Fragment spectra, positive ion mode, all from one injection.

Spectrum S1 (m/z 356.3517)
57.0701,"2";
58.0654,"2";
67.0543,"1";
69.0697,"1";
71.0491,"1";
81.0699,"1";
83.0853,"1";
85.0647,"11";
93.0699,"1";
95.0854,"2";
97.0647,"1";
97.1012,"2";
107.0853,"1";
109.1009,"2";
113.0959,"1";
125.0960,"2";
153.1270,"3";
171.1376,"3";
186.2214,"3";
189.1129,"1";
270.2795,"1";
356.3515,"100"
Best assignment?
Best ion formula, uncertain: C22H46NO2+. Elutes at 5.7 min.
Fragment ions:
- 356.3515: C22H46NO2+ precursor
- 270.2795: C17H36NO+ loss of C5H10O
- 186.2214: C12H28N+
- 171.1376: C10H19O2+
- 153.1270: C10H17O+
- 125.0960: C8H13O+
- 113.0959: C7H13O+
- 109.1009: C8H13+
- 107.0853: C8H11+
- 97.1012: C7H13+
- 97.0647: C6H9O+
- 95.0854: C7H11+
- 93.0699: C7H9+
- 85.0647: C5H9O+
- 83.0853: C6H11+
- 81.0699: C6H9+
- 71.0491: C4H7O+
- 69.0697: C5H9+
- 67.0543: C5H7+
- 58.0654: C3H8N+
- 57.0701: C4H9+

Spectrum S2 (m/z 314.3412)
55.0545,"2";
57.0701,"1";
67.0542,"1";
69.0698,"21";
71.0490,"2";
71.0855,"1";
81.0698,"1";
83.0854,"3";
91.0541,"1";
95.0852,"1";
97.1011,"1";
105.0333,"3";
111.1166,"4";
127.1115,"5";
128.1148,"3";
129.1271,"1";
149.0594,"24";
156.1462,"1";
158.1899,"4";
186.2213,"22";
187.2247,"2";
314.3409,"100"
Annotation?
Best ion formula, uncertain: C20H44NO+. Elutes at 5.7 min.
Fragment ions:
- 314.3409: C20H44NO+ precursor
- 186.2213: C12H28N+
- 158.1899: C10H24N+
- 127.1115: C8H15O+
- 111.1166: C8H15+
- 97.1011: C7H13+
- 83.0854: C6H11+
- 71.0490: C4H7O+
- 69.0698: C5H9+
- 57.0701: C4H9+
- 55.0545: C4H7+

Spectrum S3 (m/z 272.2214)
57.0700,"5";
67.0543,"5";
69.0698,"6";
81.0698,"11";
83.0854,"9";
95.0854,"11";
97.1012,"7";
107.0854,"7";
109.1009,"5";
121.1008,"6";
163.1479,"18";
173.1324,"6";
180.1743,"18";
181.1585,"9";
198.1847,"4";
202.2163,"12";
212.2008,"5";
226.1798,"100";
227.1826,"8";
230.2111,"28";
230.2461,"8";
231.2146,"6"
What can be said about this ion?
Ion C15H30NO3+, likely [M+H]+ of C15H29NO3; structure open. Elutes at 5.7 min.
Fragment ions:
- 230.2111: C13H28NO2+ loss of C2H2O
- 226.1798: C13H24NO2+ loss of C2H6O
- 212.2008: C13H26NO+ loss of C2H4O2
- 202.2163: C12H28NO+ loss of C3H2O2
- 198.1847: C12H24NO+ loss of C3H6O2
- 181.1585: C12H21O+ loss of C3H9NO2
- 180.1743: C12H22N+ loss of C3H8O3
- 173.1324: C13H17+ loss of C2H13NO3
- 163.1479: C12H19+
- 121.1008: C9H13+
- 109.1009: C8H13+
- 107.0854: C8H11+
- 97.1012: C7H13+
- 95.0854: C7H11+
- 83.0854: C6H11+
- 81.0698: C6H9+
- 69.0698: C5H9+
- 67.0543: C5H7+
- 57.0700: C4H9+

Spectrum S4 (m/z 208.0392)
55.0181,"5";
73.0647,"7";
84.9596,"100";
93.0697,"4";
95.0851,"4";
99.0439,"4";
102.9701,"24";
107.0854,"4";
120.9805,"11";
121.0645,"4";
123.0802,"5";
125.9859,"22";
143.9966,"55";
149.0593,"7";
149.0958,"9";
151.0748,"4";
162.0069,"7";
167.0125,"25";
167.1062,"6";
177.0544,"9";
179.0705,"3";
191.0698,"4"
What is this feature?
Likely calcium adduct ion: CaC7H10N3O2+. Elutes at 5.7 min.

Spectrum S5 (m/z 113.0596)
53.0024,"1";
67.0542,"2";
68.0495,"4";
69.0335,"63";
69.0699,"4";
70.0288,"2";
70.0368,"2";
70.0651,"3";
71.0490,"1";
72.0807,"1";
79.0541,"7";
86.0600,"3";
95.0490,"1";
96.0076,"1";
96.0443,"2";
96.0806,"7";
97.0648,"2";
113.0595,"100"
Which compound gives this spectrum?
[M+H-H2O]+ of C6H10O3; best candidate, uncertain: (Hydroxyethyl)methacrylate, C=C(C)C(=O)OCCO. Elutes at 5.7 min.
Fragment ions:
- 113.0595: C6H9O2+ precursor
- 69.0699: C5H9+ loss of CO2
- 69.0335: C4H5O+ loss of C2H4O
Possible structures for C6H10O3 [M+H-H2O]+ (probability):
- (Hydroxyethyl)methacrylate, C=C(C)C(=O)OCCO: 0.67
- something else: 0.33

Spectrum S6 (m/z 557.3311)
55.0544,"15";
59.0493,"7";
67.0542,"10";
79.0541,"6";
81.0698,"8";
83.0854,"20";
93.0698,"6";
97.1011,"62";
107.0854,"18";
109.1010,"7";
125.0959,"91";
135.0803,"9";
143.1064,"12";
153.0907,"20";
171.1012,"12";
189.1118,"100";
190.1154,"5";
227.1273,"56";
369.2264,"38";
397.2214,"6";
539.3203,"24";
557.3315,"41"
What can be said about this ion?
Best ion formula, uncertain: C29H49O10+. A better scan would help confirm this. Elutes at 5.7 min.
Fragment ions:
- 557.3315: C29H49O10+ precursor
- 539.3203: C29H47O9+ loss of H2O
- 397.2214: C21H33O7+
- 369.2264: C20H33O6+
- 227.1273: C12H19O4+
- 189.1118: C9H17O4+
- 171.1012: C9H15O3+
- 153.0907: C9H13O2+
- 143.1064: C8H15O2+
- 135.0803: C9H11O+
- 125.0959: C8H13O+
- 109.1010: C8H13+
- 107.0854: C8H11+
- 97.1011: C7H13+
- 93.0698: C7H9+
- 83.0854: C6H11+
- 81.0698: C6H9+
- 79.0541: C6H7+
- 67.0542: C5H7+
- 59.0493: C3H7O+
- 55.0544: C4H7+

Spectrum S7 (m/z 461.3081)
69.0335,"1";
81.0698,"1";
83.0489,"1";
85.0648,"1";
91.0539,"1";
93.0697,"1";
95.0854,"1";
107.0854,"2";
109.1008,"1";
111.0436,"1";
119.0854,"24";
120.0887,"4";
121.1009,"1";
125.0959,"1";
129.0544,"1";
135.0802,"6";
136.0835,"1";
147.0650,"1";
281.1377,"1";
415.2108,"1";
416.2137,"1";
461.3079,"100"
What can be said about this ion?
Ion C22H46NaO8+, likely [M+Na]+ of C22H46O8; structure open. This ion alone may not settle the call. Elutes at 5.7 min.
Fragment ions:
- 461.3079: C22H46NaO8+ precursor
- 135.0802: C9H11O+
- 119.0854: C9H11+
- 107.0854: C8H11+
- 69.0335: C4H5O+

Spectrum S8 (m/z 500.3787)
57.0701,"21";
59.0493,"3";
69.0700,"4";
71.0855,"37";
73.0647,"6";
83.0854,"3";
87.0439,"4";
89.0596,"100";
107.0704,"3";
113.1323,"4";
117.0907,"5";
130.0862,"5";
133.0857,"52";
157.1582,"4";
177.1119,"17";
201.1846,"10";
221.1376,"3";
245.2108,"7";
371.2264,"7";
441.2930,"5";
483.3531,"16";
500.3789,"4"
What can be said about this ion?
[M+NH4]+ of C24H50O9; best candidate, uncertain: CCCCCCCCOCCOCCOCCOCCOCCOCCOCCOCCO. Class: Organooxygen compounds. Elutes at 5.8 min.
Fragment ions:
- 500.3789: C24H54NO9+ precursor
- 483.3531: C24H51O9+ loss of NH3
- 371.2264: C16H35O9+
- 245.2108: C14H29O3+
- 201.1846: C12H25O2+
- 177.1119: C8H17O4+
- 157.1582: C10H21O+
- 133.0857: C6H13O3+
- 117.0907: C6H13O2+
- 113.1323: C8H17+
- 89.0596: C4H9O2+
- 87.0439: C4H7O2+
- 73.0647: C4H9O+
- 71.0855: C5H11+
- 57.0701: C4H9+
Possible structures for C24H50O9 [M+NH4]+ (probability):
- CCCCCCCCOCCOCCOCCOCCOCCOCCOCCOCCO: 0.65
- something else: 0.35

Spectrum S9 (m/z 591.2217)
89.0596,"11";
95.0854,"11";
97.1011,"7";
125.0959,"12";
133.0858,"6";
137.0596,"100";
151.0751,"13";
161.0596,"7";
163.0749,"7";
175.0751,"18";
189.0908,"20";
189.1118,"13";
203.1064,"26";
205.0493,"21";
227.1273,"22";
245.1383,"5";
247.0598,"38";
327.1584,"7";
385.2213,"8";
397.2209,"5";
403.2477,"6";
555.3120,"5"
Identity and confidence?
Ranked ion formulas (unconfirmed): C33H35O10+ (score 0.78, explains 94%). The first would be C33H34O10 as [M+H]+. Under C33H35O10+: fragments: 327.1584 C20H23O4+, 247.0598 C13H11O5+, 245.1383 C12H21O5+, 227.1273 C12H19O4+, 205.0493 C11H9O4+, 203.1064 C13H15O2+, 189.1118 C9H17O4+, 189.0908 C12H13O2+, 175.0751 C11H11O2+, 163.0749 C10H11O2+, 161.0596 C10H9O2+, 151.0751 C9H11O2+, 137.0596 C8H9O2+, 133.0858 C6H13O3+, 125.0959 C8H13O+, 97.1011 C7H13+, 95.0854 C7H11+, 89.0596 C4H9O2+. Elutes at 5.8 min.

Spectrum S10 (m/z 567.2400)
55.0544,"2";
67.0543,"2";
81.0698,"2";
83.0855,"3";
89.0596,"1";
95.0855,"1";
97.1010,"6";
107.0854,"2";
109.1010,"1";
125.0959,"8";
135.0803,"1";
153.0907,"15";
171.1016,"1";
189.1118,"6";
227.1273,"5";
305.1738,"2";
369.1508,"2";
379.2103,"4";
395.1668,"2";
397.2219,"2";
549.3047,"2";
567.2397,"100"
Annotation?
Ion C26H40NaO12+, likely [M+Na]+ of C26H40O12; structure open. Elutes at 5.7 min.
Fragment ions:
- 567.2397: C26H40NaO12+ precursor
- 397.2219: C21H33O7+
- 395.1668: C18H28NaO8+
- 379.2103: C21H31O6+
- 369.1508: C16H26NaO8+
- 305.1738: C18H25O4+
- 227.1273: C12H19O4+
- 189.1118: C9H17O4+
- 171.1016: C9H15O3+
- 153.0907: C9H13O2+
- 135.0803: C9H11O+
- 125.0959: C8H13O+
- 109.1010: C8H13+
- 107.0854: C8H11+
- 97.1010: C7H13+
- 95.0855: C7H11+
- 89.0596: C4H9O2+
- 83.0855: C6H11+
- 81.0698: C6H9+
- 67.0543: C5H7+
- 55.0544: C4H7+

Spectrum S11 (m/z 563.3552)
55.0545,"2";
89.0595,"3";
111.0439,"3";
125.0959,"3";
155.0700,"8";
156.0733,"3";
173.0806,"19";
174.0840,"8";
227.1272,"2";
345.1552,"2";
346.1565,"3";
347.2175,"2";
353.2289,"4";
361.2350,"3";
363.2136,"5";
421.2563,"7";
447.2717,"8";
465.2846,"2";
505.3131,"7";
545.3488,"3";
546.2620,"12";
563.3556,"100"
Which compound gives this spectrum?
Ion C30H52NaO8+, likely [M+Na]+ of C30H52O8; structure open. A better scan would help confirm this. Elutes at 5.7 min.
Fragment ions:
- 563.3556: C30H52NaO8+ precursor
- 505.3131: C27H46NaO7+ loss of C3H6O
- 465.2846: C26H41O7+ loss of C4H11NaO
- 447.2717: C24H40NaO6+
- 421.2563: C22H38NaO6+
- 363.2136: C19H32NaO5+
- 361.2350: C20H34NaO4+
- 353.2289: C18H34NaO5+
- 347.2175: C19H32NaO4+
- 227.1272: C12H19O4+
- 173.0806: C8H13O4+
- 155.0700: C8H11O3+
- 125.0959: C8H13O+
- 111.0439: C6H7O2+
- 55.0545: C4H7+

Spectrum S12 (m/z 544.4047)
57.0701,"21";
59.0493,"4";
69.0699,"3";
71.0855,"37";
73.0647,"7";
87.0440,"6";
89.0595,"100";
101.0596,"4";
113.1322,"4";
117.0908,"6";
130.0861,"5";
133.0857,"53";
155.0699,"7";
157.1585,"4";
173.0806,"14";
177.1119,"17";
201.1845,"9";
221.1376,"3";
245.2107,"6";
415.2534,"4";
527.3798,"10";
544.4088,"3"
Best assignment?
[M+NH4]+ of C26H54O10; best candidate, uncertain: CCCCCCCCOCCOCCOCCOCCOCCOCCOCCOCCOCCO. Elutes at 5.8 min.
Fragment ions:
- 544.4088: C26H58NO10+ precursor
- 527.3798: C26H55O10+ loss of NH3
- 415.2534: C18H39O10+
- 245.2107: C14H29O3+
- 201.1845: C12H25O2+
- 177.1119: C8H17O4+
- 173.0806: C8H13O4+
- 157.1585: C10H21O+
- 155.0699: C8H11O3+
- 133.0857: C6H13O3+
- 117.0908: C6H13O2+
- 113.1322: C8H17+
- 89.0595: C4H9O2+
- 87.0440: C4H7O2+
- 73.0647: C4H9O+
- 71.0855: C5H11+
- 57.0701: C4H9+
Possible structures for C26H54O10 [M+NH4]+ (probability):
- CCCCCCCCOCCOCCOCCOCCOCCOCCOCCOCCOCCO: 0.56
- CCCCC(CC)COCCOCCOCCOCCOCCOCCOCCOCCOCCO: 0.07
- something else: 0.37

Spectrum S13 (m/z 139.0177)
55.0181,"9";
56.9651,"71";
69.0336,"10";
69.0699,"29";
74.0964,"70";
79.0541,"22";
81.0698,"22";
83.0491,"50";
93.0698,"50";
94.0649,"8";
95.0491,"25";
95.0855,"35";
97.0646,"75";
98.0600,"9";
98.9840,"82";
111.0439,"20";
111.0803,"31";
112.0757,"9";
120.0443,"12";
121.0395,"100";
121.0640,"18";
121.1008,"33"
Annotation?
Not annotated. Elutes at 5.7 min.

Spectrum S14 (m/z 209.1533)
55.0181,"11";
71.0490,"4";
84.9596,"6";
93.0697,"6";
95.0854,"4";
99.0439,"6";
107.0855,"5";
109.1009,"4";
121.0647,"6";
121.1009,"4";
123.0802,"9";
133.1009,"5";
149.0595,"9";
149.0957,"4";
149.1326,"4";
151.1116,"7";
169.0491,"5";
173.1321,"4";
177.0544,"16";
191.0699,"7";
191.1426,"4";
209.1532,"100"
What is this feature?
Ion formula C13H21O2+; adduct and structure open. Elutes at 5.7 min.
Fragment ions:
- 209.1532: C13H21O2+ precursor
- 191.1426: C13H19O+ loss of H2O
- 173.1321: C13H17+ loss of 2 H2O
- 151.1116: C10H15O+ loss of C3H6O
- 149.1326: C11H17+ loss of C2H4O2
- 149.0957: C10H13O+ loss of C3H8O
- 133.1009: C10H13+ loss of C3H8O2
- 123.0802: C8H11O+ loss of C5H10O
- 121.1009: C9H13+ loss of C4H8O2
- 121.0647: C8H9O+ loss of C5H12O
- 109.1009: C8H13+
- 107.0855: C8H11+
- 99.0439: C5H7O2+
- 95.0854: C7H11+
- 93.0697: C7H9+
- 71.0490: C4H7O+
- 55.0181: C3H3O+

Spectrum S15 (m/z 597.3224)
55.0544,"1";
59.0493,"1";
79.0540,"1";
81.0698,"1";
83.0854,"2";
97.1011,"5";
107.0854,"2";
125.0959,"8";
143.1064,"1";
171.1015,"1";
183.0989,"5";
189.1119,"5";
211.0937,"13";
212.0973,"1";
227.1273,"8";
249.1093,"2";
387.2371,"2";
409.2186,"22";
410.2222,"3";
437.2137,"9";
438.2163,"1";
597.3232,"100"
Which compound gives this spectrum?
Best ion formula, uncertain: C29H50NaO11+. Elutes at 5.7 min.
Fragment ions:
- 597.3232: C29H50NaO11+ precursor
- 437.2137: C21H34NaO8+
- 409.2186: C20H34NaO7+
- 387.2371: C20H35O7+
- 249.1093: C12H18NaO4+
- 227.1273: C12H19O4+
- 211.0937: C9H16NaO4+
- 189.1119: C9H17O4+
- 183.0989: C8H16NaO3+
- 171.1015: C9H15O3+
- 143.1064: C8H15O2+
- 125.0959: C8H13O+
- 107.0854: C8H11+
- 97.1011: C7H13+
- 83.0854: C6H11+
- 59.0493: C3H7O+
- 55.0544: C4H7+

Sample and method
Source given for the study: built environment
Mass spectrometer: Q Exactive
Sample metadata: method: C18 positive ESI Q Exactive Plus; surface location: elevatorFloor; setting: research building; material: cloth surface swab; extract: 50% ethanol
Project: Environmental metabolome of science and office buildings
